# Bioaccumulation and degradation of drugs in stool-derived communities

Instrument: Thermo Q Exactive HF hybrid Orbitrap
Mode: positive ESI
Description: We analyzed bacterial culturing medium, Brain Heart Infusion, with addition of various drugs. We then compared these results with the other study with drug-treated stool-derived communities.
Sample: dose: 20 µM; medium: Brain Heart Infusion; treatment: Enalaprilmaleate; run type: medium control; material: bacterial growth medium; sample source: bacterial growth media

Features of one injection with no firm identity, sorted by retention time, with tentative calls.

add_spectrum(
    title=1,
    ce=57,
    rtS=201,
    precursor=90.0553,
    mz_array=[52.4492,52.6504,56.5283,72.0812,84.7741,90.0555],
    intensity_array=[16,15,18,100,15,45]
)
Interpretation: Composition C3H8NO2+; not identified further. This scan alone may not settle the call. Some main peaks are unassigned, so the spectrum may be mixed.

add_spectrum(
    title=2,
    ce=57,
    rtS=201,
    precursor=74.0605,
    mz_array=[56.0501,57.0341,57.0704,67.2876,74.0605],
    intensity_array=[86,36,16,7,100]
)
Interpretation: Tentative composition C3H8NO+. The spectrum may be mixed.
Peak assignments: 74.0605 C3H8NO+ precursor; 57.0341 C3H5O+ (NH3 lost); 56.0501 C3H6N+ (H2O lost)
Chance of each structure for C3H7NO [M+H]+: 2-aminoprop-2-en-1-ol, C=C(N)CO 0.15; N-Methylacetamide, CNC(C)=O 0.11; Propanamide, CCC(N)=O 0.09; 3-aminoprop-2-en-1-ol, NC=CCO 0.08; Aminoacetone, CC(=O)CN 0.07; not listed 0.50

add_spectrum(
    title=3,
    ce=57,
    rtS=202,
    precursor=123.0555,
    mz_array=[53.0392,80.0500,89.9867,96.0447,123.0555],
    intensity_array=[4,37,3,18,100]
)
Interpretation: [M+H]+ of C6H6N2O; a weak lead is Nicotinamide, NC(=O)c1cccnc1 or something close to it.
Peak assignments: 123.0555 C6H7N2O+ precursor; 96.0447 C5H6NO+ (HCN lost); 80.0500 C5H6N+ (HNCO lost); 53.0392 C4H5+ (C2H2N2O lost)
Chance of each structure for C6H6N2O [M+H]+: Nicotinamide, NC(=O)c1cccnc1 0.48; Isonicotinamide, NC(=O)c1ccncc1 0.19; not listed 0.33

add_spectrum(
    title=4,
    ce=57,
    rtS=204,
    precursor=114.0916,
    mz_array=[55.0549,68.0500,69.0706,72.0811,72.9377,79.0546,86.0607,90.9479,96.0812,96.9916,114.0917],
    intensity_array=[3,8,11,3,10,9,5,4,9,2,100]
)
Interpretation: [M+H]+ of C6H11NO; best candidate, uncertain: Caprolactam, OC1=NCCCCC1.
Peak assignments: 114.0917 C6H12NO+ precursor; 96.0812 C6H10N+ (H2O lost); 86.0607 C4H8NO+ (C2H4 lost); 79.0546 C6H7+ (H2O + NH3 lost); 72.0811 C4H10N+ (C2H2O lost); 69.0706 C5H9+ (CH3NO lost); 68.0500 C4H6N+ (C2H6O lost); 55.0549 C4H7+ (C2H5NO lost)
Chance of each structure: Caprolactam, OC1=NCCCCC1 as [M+H]+ 0.66; Aminocaproic acid, NCCCCCC(=O)O as [M+H-H2O]+ 0.04; not listed 0.30

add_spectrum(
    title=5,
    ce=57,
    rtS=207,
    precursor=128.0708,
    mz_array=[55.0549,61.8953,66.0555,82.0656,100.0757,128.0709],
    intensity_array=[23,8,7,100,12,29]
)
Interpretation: Tentative composition C6H10NO2+.
Peak assignments: 128.0709 C6H10NO2+ precursor; 100.0757 C5H10NO+ (CO lost); 82.0656 C5H8N+ (CH2O2 lost); 55.0549 C4H7+ (C2H3NO2 lost)

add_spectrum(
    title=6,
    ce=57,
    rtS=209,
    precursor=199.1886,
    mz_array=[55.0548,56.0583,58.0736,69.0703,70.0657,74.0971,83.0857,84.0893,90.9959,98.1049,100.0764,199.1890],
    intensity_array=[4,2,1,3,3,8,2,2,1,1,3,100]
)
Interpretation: [M+H]+ of C12H23NO, probably Azacyclotridecan-2-one, O=C1CCCCCCCCCCCN1. The selected precursor is its M+1 isotope peak.

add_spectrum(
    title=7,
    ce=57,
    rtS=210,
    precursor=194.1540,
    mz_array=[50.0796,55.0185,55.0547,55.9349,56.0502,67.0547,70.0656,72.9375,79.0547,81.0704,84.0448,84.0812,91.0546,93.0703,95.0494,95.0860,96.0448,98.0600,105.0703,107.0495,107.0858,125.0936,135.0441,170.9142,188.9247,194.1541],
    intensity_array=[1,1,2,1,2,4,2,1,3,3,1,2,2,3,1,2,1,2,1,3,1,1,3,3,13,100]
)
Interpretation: Composition C12H20NO+; not identified further.
Peak assignments: 194.1541 C12H20NO+ precursor; 107.0858 C8H11+ (C4H9NO lost); 107.0495 C7H7O+ (C5H13N lost); 105.0703 C8H9+ (C4H11NO lost); 98.0600 C5H8NO+ (C7H12 lost); 96.0448 C5H6NO+ (C7H14 lost); 95.0860 C7H11+ (C5H9NO lost); 95.0494 C6H7O+ (C6H13N lost); 93.0703 C7H9+; 91.0546 C7H7+; 84.0812 C5H10N+; 84.0448 C4H6NO+; 81.0704 C6H9+; 79.0547 C6H7+; 70.0656 C4H8N+; 67.0547 C5H7+; 56.0502 C3H6N+; 55.0547 C4H7+; 55.0185 C3H3O+

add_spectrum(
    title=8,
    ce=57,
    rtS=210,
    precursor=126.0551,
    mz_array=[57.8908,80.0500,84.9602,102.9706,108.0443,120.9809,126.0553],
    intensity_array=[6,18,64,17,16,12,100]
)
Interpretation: Composition C6H8NO2+; not identified further. The spectrum may be mixed.

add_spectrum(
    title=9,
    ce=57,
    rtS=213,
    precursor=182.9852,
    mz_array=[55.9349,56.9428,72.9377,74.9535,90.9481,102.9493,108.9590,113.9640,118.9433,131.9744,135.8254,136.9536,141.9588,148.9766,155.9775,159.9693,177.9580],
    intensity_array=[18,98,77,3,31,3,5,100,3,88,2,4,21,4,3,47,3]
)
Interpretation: Likely inorganic or metal-containing ion.

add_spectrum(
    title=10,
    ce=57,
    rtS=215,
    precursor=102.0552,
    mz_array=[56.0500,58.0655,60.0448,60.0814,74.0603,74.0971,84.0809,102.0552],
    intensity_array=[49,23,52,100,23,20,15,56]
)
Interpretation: Composition C4H8NO2+; not identified further. May be an in-source fragment. The spectrum may be mixed.
Peak assignments: 102.0552 C4H8NO2+ precursor; 74.0603 C3H8NO+ (CO lost); 60.0448 C2H6NO+ (C2H2O lost); 58.0655 C3H8N+ (CO2 lost); 56.0500 C3H6N+ (CH2O2 lost)

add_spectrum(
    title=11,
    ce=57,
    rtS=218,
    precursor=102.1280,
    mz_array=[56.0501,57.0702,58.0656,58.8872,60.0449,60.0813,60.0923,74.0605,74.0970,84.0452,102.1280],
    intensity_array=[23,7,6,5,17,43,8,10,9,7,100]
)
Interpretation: Composition C6H16N+; not identified further.

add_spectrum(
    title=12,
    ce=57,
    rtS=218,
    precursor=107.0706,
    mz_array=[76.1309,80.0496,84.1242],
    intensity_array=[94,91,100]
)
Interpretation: Composition C4H11O3+; not identified further. May be an in-source fragment. Some main peaks are unassigned, so the spectrum may be mixed.

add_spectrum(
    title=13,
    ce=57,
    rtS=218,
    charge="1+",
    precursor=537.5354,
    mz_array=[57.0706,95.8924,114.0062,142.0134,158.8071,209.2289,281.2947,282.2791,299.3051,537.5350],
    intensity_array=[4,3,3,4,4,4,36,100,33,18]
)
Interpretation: [M+H]+ of C34H68N2O2; probably N-[2-(hexadecanoylamino)ethyl]hexadecanamide, CCCCCCCCCCCCCCCC(=O)NCCNC(=O)CCCCCCCCCCCCCCC or a near isomer.
Peak assignments: 537.5350 C34H69N2O2+ precursor; 282.2791 C18H36NO+; 57.0706 C4H9+
Chance of each structure for C34H68N2O2 [M+H]+: N-[2-(hexadecanoylamino)ethyl]hexadecanamide, CCCCCCCCCCCCCCCC(=O)NCCNC(=O)CCCCCCCCCCCCCCC 0.72; 2-hexyl-N-[2-(2-hexyldecanoylamino)ethyl]decanamide, CCCCCCCCC(CCCCCC)C(=O)NCCNC(=O)C(CCCCCC)CCCCCCCC 0.04; not listed 0.24

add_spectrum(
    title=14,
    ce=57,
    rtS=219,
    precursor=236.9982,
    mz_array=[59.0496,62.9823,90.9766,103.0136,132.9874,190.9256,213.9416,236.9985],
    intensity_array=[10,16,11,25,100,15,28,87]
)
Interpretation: Likely inorganic or metal-containing ion.

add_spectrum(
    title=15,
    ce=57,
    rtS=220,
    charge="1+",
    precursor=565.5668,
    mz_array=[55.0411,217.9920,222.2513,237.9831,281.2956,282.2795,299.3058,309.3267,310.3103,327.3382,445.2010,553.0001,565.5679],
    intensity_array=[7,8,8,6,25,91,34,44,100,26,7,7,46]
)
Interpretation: [M+H]+ of C36H72N2O2; probably N-[2-(hexadecanoylamino)ethyl]octadecanamide, CCCCCCCCCCCCCCCCCC(=O)NCCNC(=O)CCCCCCCCCCCCCCC or a near isomer.
Peak assignments: 565.5679 C36H73N2O2+ precursor; 327.3382 C20H43N2O+; 310.3103 C20H40NO+; 309.3267 C20H41N2+; 299.3058 C18H39N2O+; 282.2795 C18H36NO+; 281.2956 C18H37N2+
Chance of each structure for C36H72N2O2 [M+H]+: N-[2-(hexadecanoylamino)ethyl]octadecanamide, CCCCCCCCCCCCCCCCCC(=O)NCCNC(=O)CCCCCCCCCCCCCCC 0.73; not listed 0.27

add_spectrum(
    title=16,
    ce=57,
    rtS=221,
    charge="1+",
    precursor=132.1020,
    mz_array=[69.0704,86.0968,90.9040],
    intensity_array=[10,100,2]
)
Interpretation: Ion C6H14NO2+, likely [M+H]+ of C6H13NO2; structure open. Class: Carboxylic acids and derivatives.
Peak assignments: 86.0968 C5H12N+ (CH2O2 lost); 69.0704 C5H9+ (CH5NO2 lost)
Chance of each structure for C6H13NO2 [M+H]+: Isoleucine, CCC(C)C(N)C(=O)O 0.30; Leucine, CC(C)CC(N)C(=O)O 0.11; not listed 0.59

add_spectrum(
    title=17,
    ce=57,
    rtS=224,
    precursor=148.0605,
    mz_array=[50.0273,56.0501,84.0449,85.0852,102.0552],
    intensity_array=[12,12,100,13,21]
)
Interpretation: Ion C5H10NO4+, likely [M+H]+ of C5H9NO4; structure open. Class: Carboxylic acids and derivatives.
Peak assignments: 102.0552 C4H8NO2+ (CH2O2 lost); 84.0449 C4H6NO+ (CH2O2 + H2O lost); 56.0501 C3H6N+ (C2H4O4 lost)
Chance of each structure for C5H9NO4 [M+H]+: glutamic acid, NC(CCC(=O)O)C(=O)O 0.41; 4-Hydroxyglutamate semialdehyde, NC(CC(O)C=O)C(=O)O 0.03; not listed 0.56

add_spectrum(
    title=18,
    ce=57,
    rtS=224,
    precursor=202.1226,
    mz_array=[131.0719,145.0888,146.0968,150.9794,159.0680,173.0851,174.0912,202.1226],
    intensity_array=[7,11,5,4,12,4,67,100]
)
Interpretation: [M+H]+ of C13H15NO; best candidate, uncertain: 6-ethoxy-2,4-dimethylquinoline, CCOc1ccc2nc(C)cc(C)c2c1. Class: Quinolines and derivatives.
Peak assignments: 202.1226 C13H16NO+ precursor; 174.0912 C11H12NO+ (C2H4 lost); 159.0680 C10H9NO+•; 146.0968 C10H12N+ (C3H4O lost); 145.0888 C10H11N+•
Chance of each structure for C13H15NO [M+H]+: 6-ethoxy-2,4-dimethylquinoline, CCOc1ccc2nc(C)cc(C)c2c1 0.68; not listed 0.32

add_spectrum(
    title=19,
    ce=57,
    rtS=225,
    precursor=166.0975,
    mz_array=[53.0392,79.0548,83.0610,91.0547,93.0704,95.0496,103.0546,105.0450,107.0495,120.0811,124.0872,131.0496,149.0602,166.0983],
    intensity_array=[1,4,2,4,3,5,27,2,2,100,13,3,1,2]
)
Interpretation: Ion C8H12N3O+, likely [M+H]+ of C8H11N3O; structure open. The spectrum may be mixed.
